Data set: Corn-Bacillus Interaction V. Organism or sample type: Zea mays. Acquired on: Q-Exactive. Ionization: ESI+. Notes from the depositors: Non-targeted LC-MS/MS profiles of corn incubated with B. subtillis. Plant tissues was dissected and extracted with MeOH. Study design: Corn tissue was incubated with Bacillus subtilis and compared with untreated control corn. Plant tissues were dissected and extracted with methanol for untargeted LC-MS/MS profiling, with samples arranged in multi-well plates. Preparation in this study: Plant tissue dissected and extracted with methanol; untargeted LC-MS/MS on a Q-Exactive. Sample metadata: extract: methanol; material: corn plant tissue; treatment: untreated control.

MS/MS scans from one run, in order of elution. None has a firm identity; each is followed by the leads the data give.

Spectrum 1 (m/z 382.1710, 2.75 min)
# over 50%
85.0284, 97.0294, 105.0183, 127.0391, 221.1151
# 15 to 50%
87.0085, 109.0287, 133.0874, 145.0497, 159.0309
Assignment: Tentative composition C15H28NO10+. Estimated probability 0.83.
Peak assignments: 85.0284 C4H5O2+; 87.0085 C3H3O3+; 97.0294 C5H5O2+; 105.0183 C3H5O4+; 109.0287 C6H5O2+; 127.0391 C6H7O3+; 145.0497 C6H9O4+; 159.0309 C9H5NO2+•

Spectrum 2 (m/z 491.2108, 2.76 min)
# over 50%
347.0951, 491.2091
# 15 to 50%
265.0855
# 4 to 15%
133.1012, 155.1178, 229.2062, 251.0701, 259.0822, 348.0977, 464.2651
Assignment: Tentatively Nonioside C, CCCCCCCC(=O)OC1OC(COC2OC(CO)C(O)C(O)C2O)C(O)C(O)C1O or a related isomer (C20H36O12, [M+Na]+). Likely class: Fatty Acyls. Estimated probability 0.52.
Peak assignments: 133.1012 C10H13+; 251.0701 C16H11O3+; 259.0822 C11H15O7+; 265.0855 C17H13O3+; 347.0951 C12H20NaO10+; 491.2091 precursor
Chance of each structure for C20H36O12 [M+Na]+: 0.52 Nonioside C, CCCCCCCC(=O)OC1OC(COC2OC(CO)C(O)C(O)C2O)C(O)C(O)C1O; 0.04 CCCCCCCC(=O)OC1(C2(CO)OC(CO)C(O)C2O)OC(CO)C(O)C(O)C1O; 0.03 CCCCCCCC(=O)OC1OC(CO)C(OC2OC(CO)C(O)C(O)C2O)C(O)C1O; 0.41 not listed

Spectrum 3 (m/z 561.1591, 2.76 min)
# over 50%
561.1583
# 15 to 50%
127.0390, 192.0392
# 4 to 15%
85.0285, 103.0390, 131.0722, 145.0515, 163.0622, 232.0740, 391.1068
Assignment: Fragments with one fitting formula: 127.0390 C6H7O3+, 103.0390 C4H7O3+, 85.0285 C4H5O2+.

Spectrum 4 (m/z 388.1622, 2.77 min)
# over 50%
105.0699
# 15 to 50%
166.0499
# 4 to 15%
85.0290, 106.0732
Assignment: Tentative composition C17H26NO9+. Estimated probability 0.83.
Peak assignments: 85.0290 C4H5O2+; 105.0699 C8H9+; 166.0499 C8H8NO3+

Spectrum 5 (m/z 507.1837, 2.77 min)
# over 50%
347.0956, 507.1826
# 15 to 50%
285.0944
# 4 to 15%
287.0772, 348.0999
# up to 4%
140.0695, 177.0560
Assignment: The ion is C20H36KO12+. This ion alone may not settle the call.

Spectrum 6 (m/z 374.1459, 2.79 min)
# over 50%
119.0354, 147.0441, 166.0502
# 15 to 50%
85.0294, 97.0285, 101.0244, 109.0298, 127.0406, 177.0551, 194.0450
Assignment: Tentative composition C16H24NO9+. Estimated probability 0.89.
Peak assignments: 85.0294 C4H5O2+; 97.0285 C5H5O2+; 147.0441 C9H7O2+; 166.0502 C8H8NO3+; 177.0551 C10H9O3+; 194.0450 C9H8NO4+

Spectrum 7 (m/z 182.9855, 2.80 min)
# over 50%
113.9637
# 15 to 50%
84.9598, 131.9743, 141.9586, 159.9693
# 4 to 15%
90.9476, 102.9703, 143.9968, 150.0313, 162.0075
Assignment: Reads as inorganic or metal-containing ion. Estimated probability 0.80.

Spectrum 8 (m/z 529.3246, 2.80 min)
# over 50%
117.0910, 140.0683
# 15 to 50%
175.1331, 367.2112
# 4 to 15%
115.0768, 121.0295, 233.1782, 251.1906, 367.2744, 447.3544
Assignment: Tentative composition C24H49O12+. This ion alone may not settle the call. Estimated probability 0.71.
Peak assignments: 117.0910 C6H13O2+; 175.1331 C9H19O3+

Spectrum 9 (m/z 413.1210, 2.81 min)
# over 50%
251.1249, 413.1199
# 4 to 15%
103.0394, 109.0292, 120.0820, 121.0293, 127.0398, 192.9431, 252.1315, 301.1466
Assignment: Fragments with one fitting formula: 127.0398 C6H7O3+, 109.0292 C6H5O2+, 103.0394 C4H7O3+.

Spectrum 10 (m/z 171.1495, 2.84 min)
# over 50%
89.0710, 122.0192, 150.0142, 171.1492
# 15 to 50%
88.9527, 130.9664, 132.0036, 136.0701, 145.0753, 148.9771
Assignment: Tentative composition C9H19N2O+. The call may need more than this one scan. Much of the strong signal is not assigned to this ion.

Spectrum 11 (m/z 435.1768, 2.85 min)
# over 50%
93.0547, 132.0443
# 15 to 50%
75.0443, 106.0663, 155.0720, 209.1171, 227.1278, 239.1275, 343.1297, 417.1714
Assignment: Ion C21H27N2O8+, likely [M+H]+ of C21H26N2O8; structure open. Likely class: Benzene and substituted derivatives. This scan alone may not settle the call. Estimated probability 0.78.
Peak assignments: 75.0443 C3H7O2+; 93.0547 C3H9O3+; 132.0443 C8H6NO+; 209.1171 C12H17O3+; 227.1278 C12H19O4+; 239.1275 C13H19O4+; 343.1297 C18H19N2O5+
Chance of each structure for C21H26N2O8 [M+H]+: 0.15 O=C(Nc1ccc(Cc2ccc(NC(=O)OCC(O)CO)cc2)cc1)OCC(O)CO (in silico); 0.85 not listed

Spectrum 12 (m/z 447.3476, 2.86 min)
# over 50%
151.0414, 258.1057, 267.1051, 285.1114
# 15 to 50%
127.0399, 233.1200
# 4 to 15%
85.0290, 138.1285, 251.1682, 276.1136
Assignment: Tentative composition C28H47O4+. This scan alone may not settle the call. Much of the strong signal is not assigned to this ion.

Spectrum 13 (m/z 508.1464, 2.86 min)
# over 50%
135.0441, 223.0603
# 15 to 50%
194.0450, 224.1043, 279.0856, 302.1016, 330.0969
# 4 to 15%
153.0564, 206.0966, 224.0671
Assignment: Tentative composition C23H26NO12+. Estimated probability 0.56.
Peak assignments: 135.0441 C8H7O2+; 153.0564 C11H7N+•; 194.0450 C9H8NO4+; 206.0966 C15H12N+; 223.0603 C11H11O5+; 224.0671 C11H12O5+•; 224.1043 C12H16O4+•; 279.0856 C14H15O6+; 302.1016 C16H16NO5+; 330.0969 C17H16NO6+

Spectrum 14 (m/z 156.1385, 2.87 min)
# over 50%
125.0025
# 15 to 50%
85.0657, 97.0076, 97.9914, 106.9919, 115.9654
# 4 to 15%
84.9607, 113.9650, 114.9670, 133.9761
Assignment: The ion is C9H18NO+. Possibly formed in the source. Much of the strong signal is not assigned to this ion.

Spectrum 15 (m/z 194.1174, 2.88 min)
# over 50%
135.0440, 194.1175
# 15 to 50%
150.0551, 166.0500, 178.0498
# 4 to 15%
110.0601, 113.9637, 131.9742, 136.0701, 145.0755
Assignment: Ion C11H16NO2+, likely [M+H]+ of C11H15NO2; structure open.
